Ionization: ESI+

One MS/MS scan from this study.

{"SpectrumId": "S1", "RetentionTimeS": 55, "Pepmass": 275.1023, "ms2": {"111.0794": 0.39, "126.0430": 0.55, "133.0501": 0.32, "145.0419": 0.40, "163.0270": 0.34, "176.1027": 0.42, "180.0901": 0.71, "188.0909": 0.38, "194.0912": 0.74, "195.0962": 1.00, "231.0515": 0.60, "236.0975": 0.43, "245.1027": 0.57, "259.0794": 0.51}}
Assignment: No confident formula. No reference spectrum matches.
